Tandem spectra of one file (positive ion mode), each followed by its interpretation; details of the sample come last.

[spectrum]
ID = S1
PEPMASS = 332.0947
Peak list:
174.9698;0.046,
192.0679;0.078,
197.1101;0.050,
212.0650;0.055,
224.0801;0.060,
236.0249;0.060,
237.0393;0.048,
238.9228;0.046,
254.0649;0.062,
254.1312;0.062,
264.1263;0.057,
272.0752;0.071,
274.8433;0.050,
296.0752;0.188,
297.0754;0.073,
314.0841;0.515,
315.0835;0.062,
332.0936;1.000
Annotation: Likely formula C11H19NO9 ([M+Na]+, ion C11H19NNaO9+). Observed at 9.6 min.
Candidates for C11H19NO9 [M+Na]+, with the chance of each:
  N-acetylneuraminate, CC(=O)NC1C(O)CC(O)(C(=O)O)OC1C(O)C(O)CO 21%
  other 79%
Fragment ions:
  m/z 314.0841 C11H17NNaO8+ loss of H2O
  m/z 332.0936 C11H19NNaO9+ (precursor)

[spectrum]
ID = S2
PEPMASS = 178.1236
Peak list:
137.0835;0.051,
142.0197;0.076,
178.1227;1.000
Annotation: Ion formula probably C11H16NO+. A better scan would help confirm this. Observed at 9.6 min.

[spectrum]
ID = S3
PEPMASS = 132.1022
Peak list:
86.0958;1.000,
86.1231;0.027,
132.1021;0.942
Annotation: Likely formula C6H13NO2 ([M+H]+, ion C6H14NO2+). A better scan would help confirm this. Observed at 9.6 min.
Candidates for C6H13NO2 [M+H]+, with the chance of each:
  Isoleucine, CCC(C)C(N)C(=O)O 23%
  Leucine, CC(C)CC(N)C(=O)O 5%
  other 72%
Fragment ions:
  m/z 86.0958 C5H12N+ loss of CH2O2
  m/z 132.1021 C6H14NO2+ (precursor)

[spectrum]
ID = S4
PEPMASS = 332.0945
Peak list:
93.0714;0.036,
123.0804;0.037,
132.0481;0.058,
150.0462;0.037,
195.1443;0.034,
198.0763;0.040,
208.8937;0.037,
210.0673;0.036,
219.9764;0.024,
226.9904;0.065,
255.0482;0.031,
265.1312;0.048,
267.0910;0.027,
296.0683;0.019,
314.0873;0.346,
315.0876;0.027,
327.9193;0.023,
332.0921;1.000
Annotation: Likely formula C11H19NO9 ([M+Na]+, ion C11H19NNaO9+). Observed at 9.6 min.
Candidates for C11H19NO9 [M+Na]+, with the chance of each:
  N-acetylneuraminate, CC(=O)NC1C(O)CC(O)(C(=O)O)OC1C(O)C(O)CO 30%
  O=C(O)CCC(NCC(=O)C(O)C(O)C(O)CO)C(=O)O 4%
  CC(=O)C1(N)C(O)CC(O)(C(=O)O)OC1C(O)C(O)CO 3%
  other 63%
Fragment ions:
  m/z 93.0714 C7H9+
  m/z 123.0804 C8H11O+
  m/z 198.0763 C9H12NO4+ loss of C2H7NaO5
  m/z 314.0873 C11H17NNaO8+ loss of H2O
  m/z 332.0921 C11H19NNaO9+ (precursor)

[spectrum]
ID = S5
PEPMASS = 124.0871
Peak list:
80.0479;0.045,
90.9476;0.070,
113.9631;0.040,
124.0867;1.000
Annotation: Ion formula probably C6H10N3+. A better scan would help confirm this. Observed at 9.7 min.

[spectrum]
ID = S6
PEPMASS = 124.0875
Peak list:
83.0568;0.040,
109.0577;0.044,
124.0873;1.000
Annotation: Ion formula probably C6H10N3+. A better scan would help confirm this. Observed at 9.7 min.

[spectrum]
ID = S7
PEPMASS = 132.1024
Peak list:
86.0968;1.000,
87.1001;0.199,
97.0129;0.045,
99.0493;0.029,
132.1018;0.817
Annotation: Tentatively Leucine, CC(C)CC(N)C(=O)O or a related isomer (C6H13NO2, [M+H]+). Likely class: Carboxylic acids and derivatives. Observed at 9.7 min.
Candidates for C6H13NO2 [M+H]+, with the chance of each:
  Leucine, CC(C)CC(N)C(=O)O 63%
  Isoleucine, CCC(C)C(N)C(=O)O 6%
  other 31%
Fragment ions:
  m/z 86.0968 C5H12N+ loss of CH2O2
  m/z 132.1018 C6H14NO2+ (precursor)

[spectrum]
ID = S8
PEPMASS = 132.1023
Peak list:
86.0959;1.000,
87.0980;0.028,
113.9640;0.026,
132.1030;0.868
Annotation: Tentatively Leucine, CC(C)CC(N)C(=O)O or a related isomer (C6H13NO2, [M+H]+). Observed at 9.7 min.
Candidates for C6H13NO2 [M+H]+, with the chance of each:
  Leucine, CC(C)CC(N)C(=O)O 61%
  Isoleucine, CCC(C)C(N)C(=O)O 7%
  other 32%
Fragment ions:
  m/z 86.0959 C5H12N+ loss of CH2O2
  m/z 132.1030 C6H14NO2+ (precursor)

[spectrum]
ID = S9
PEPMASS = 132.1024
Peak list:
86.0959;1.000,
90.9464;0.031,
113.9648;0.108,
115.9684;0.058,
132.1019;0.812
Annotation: Tentatively Leucine, CC(C)CC(N)C(=O)O or a related isomer (C6H13NO2, [M+H]+). Likely class: Carboxylic acids and derivatives. Observed at 9.7 min.
Candidates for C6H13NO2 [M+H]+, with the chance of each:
  Leucine, CC(C)CC(N)C(=O)O 55%
  Isoleucine, CCC(C)C(N)C(=O)O 6%
  other 39%
Fragment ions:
  m/z 86.0959 C5H12N+ loss of CH2O2
  m/z 132.1019 C6H14NO2+ (precursor)

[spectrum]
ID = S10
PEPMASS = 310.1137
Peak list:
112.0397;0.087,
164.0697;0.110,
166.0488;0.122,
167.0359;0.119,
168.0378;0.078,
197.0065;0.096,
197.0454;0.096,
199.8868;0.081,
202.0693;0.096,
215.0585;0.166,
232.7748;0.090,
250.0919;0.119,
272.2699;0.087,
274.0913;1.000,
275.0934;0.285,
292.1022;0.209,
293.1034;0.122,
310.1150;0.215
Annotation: Likely formula C11H19NO9 ([M+H]+, ion C11H20NO9+). Observed at 9.8 min.
Candidates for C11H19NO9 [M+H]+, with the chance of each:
  CC(=O)NC(C(O)C(O)CO)C1OC(O)(C(=O)O)CC1O 5%
  N-acetylneuraminate, CC(=O)NC1C(O)CC(O)(C(=O)O)OC1C(O)C(O)CO 4%
  CC(=O)NC1C(O)CC2(OC1C(O)C(O)CO)OC2(O)O 3%
  other 88%
Fragment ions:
  m/z 112.0397 C5H6NO2+ loss of C6H14O7
  m/z 164.0697 C9H10NO2+ loss of C2H10O7
  m/z 166.0488 C8H8NO3+ loss of C3H12O6
  m/z 197.0065 C8H5O6+ loss of C3H15NO3
  m/z 197.0454 C9H9O5+ loss of C2H11NO4
  m/z 202.0693 C8H12NO5+ loss of C3H8O4
  m/z 250.0919 C9H16NO7+ loss of C2H4O2
  m/z 274.0913 C11H16NO7+ loss of 2 H2O
  m/z 292.1022 C11H18NO8+ loss of H2O
  m/z 310.1150 C11H20NO9+ (precursor)

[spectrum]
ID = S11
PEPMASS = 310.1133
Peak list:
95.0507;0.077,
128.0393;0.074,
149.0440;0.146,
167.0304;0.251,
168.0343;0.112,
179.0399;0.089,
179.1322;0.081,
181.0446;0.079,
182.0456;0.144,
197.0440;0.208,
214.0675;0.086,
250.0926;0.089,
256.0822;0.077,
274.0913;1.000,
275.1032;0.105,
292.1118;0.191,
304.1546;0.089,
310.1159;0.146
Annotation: Likely formula C11H19NO9 ([M+H]+, ion C11H20NO9+). Observed at 9.8 min.
Candidates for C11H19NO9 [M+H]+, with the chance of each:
  N-acetylneuraminate, CC(=O)NC1C(O)CC(O)(C(=O)O)OC1C(O)C(O)CO 24%
  CC(=O)NC(C(O)C(O)CO)C1OC(O)(C(=O)O)CC1O 20%
  CC(=O)NC1C(O)CC2(OC1C(O)C(O)CO)OC2(O)O 12%
  other 44%
Fragment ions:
  m/z 95.0507 C6H7O+
  m/z 149.0440 C5H9O5+ loss of C6H11NO4
  m/z 182.0456 C8H8NO4+ loss of C3H12O5
  m/z 197.0440 C9H9O5+ loss of C2H11NO4
  m/z 250.0926 C9H16NO7+ loss of C2H4O2
  m/z 256.0822 C11H14NO6+ loss of 3 H2O
  m/z 274.0913 C11H16NO7+ loss of 2 H2O
  m/z 310.1159 C11H20NO9+ (precursor)

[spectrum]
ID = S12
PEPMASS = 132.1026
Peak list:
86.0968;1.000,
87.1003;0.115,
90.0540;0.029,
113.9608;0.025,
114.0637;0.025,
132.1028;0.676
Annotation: Tentatively Leucine, CC(C)CC(N)C(=O)O or a related isomer (C6H13NO2, [M+H]+). Likely class: Carboxylic acids and derivatives. Observed at 9.8 min.
Candidates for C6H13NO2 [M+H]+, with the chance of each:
  Leucine, CC(C)CC(N)C(=O)O 61%
  Isoleucine, CCC(C)C(N)C(=O)O 7%
  other 32%
Fragment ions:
  m/z 86.0968 C5H12N+ loss of CH2O2
  m/z 132.1028 C6H14NO2+ (precursor)

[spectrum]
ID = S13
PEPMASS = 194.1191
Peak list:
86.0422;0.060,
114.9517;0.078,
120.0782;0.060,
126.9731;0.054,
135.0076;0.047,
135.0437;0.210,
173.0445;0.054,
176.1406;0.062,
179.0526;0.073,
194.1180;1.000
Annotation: Ion formula C11H16NO2+; adduct and structure open. A better scan would help confirm this. Observed at 10.1 min.

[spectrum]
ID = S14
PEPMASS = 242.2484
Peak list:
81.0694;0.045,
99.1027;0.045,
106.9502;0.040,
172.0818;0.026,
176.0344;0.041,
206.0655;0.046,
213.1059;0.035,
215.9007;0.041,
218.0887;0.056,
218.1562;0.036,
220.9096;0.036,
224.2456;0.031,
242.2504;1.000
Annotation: Ion formula probably C15H32NO+. A better scan would help confirm this. Observed at 10.1 min.

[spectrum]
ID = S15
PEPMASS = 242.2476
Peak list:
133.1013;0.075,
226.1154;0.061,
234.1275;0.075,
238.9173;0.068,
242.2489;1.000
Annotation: Ion formula probably C15H32NO+. A better scan would help confirm this. Observed at 10.1 min.

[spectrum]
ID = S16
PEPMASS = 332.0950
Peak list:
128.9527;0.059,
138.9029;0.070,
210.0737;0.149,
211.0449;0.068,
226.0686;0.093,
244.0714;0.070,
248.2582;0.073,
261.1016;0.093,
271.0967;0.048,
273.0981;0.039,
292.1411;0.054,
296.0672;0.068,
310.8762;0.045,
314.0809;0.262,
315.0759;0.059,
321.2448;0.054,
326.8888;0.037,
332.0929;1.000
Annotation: Ion formula probably C11H19NNaO9+. A better scan would help confirm this. Observed at 10.2 min.

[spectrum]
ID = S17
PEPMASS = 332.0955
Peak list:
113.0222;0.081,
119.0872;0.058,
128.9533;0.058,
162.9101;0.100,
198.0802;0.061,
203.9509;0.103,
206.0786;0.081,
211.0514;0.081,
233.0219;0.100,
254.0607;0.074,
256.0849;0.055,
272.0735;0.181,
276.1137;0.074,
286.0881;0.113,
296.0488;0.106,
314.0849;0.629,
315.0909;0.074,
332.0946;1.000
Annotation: Likely formula C11H19NO9 ([M+Na]+, ion C11H19NNaO9+). Observed at 10.2 min.
Fragment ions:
  m/z 119.0872 C9H11+
  m/z 206.0786 C9H13NNaO3+ loss of C2H6O6
  m/z 254.0607 C9H13NNaO6+ loss of C2H6O3
  m/z 272.0735 C9H15NNaO7+ loss of C2H4O2
  m/z 286.0881 C10H17NNaO7+ loss of CH2O2
  m/z 314.0849 C11H17NNaO8+ loss of H2O
  m/z 332.0946 C11H19NNaO9+ (precursor)

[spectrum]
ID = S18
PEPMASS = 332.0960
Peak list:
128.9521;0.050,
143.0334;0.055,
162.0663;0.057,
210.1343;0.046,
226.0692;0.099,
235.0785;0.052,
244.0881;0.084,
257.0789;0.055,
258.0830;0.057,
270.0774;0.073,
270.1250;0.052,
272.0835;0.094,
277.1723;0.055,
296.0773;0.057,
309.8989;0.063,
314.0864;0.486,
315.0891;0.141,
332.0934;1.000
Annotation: Likely formula C11H19NO9 ([M+Na]+, ion C11H19NNaO9+). Observed at 10.2 min.
Fragment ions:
  m/z 143.0334 C6H7O4+ loss of C5H12NNaO5
  m/z 235.0785 C7H16NaO7+ loss of C4H3NO2
  m/z 258.0830 C7H16NO9+ loss of C4H3Na
  m/z 314.0864 C11H17NNaO8+ loss of H2O
  m/z 332.0934 C11H19NNaO9+ (precursor)

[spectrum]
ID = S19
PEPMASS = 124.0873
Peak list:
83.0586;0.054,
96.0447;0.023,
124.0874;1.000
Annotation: Ion formula probably C6H10N3+. A better scan would help confirm this. Observed at 10.2 min.
Fragment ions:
  m/z 83.0586 C4H7N2+ loss of C2H3N
  m/z 124.0874 C6H10N3+ (precursor)

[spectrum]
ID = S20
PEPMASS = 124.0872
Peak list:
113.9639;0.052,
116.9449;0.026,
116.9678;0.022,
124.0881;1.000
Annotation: Ion formula probably C6H10N3+. A better scan would help confirm this. Observed at 10.2 min.

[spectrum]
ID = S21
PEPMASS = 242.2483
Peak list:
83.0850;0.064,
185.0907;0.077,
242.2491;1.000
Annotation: Ion formula probably C15H32NO+. A better scan would help confirm this. Observed at 10.2 min.

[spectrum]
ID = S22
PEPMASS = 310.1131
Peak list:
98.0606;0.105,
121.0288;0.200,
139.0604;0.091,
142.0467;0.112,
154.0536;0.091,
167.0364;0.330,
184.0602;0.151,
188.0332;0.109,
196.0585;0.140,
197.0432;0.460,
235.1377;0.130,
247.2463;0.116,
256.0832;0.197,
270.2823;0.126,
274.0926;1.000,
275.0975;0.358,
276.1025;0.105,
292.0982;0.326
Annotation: Tentatively N-acetylneuraminate, CC(=O)NC1C(O)CC(O)(C(=O)O)OC1C(O)C(O)CO or a related isomer (C11H19NO9, [M+H]+). Observed at 10.3 min.
Candidates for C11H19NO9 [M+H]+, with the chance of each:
  N-acetylneuraminate, CC(=O)NC1C(O)CC(O)(C(=O)O)OC1C(O)C(O)CO 24%
  Aceneuramic acid, CC(=O)NC(C(O)CC(=O)C(=O)O)C(O)C(O)C(O)CO 22%
  CC(=O)NC(C(O)C(O)CO)C1OC(O)(C(=O)O)CC1O 15%
  CC(=O)NC1C(O)CC2(OC1C(O)C(O)CO)OC2(O)O 7%
  O=CCNC1C(O)CC(O)(C(=O)O)OC1C(O)C(O)CO 5%
  other 27%
Fragment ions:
  m/z 98.0606 C5H8NO+
  m/z 121.0288 C7H5O2+ loss of C4H15NO7
  m/z 139.0604 C4H11O5+ loss of C7H9NO4
  m/z 184.0602 C8H10NO4+ loss of C3H10O5
  m/z 196.0585 C9H10NO4+ loss of C2H10O5
  m/z 197.0432 C9H9O5+ loss of C2H11NO4
  m/z 256.0832 C11H14NO6+ loss of 3 H2O
  m/z 274.0926 C11H16NO7+ loss of 2 H2O

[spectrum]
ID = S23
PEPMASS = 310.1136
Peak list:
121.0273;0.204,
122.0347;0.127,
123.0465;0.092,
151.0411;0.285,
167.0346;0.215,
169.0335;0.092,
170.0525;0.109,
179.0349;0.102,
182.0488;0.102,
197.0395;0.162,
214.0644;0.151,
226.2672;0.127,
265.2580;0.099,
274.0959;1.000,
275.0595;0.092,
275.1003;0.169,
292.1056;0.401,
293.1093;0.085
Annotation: Ion formula C11H20NO9+; adduct and structure open. Observed at 10.3 min.

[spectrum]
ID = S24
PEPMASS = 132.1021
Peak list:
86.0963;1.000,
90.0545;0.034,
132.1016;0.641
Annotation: Likely formula C6H13NO2 ([M+H]+, ion C6H14NO2+). Likely class: Carboxylic acids and derivatives. A better scan would help confirm this. Observed at 10.4 min.
Candidates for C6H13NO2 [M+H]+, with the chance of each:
  Leucine, CC(C)CC(N)C(=O)O 45%
  Isoleucine, CCC(C)C(N)C(=O)O 7%
  other 48%
Fragment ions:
  m/z 86.0963 C5H12N+ loss of CH2O2
  m/z 132.1016 C6H14NO2+ (precursor)

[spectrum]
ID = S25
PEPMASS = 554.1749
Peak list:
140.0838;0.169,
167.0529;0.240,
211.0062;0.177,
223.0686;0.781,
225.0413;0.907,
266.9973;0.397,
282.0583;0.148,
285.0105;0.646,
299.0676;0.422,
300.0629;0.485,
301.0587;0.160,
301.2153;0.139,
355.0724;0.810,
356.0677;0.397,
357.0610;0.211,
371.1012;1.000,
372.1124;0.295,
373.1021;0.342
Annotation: Reads as siloxane background ion. A better scan would help confirm this. Observed at 10.4 min.

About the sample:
Mass spectrometer: maXis
Run type: blank
Method: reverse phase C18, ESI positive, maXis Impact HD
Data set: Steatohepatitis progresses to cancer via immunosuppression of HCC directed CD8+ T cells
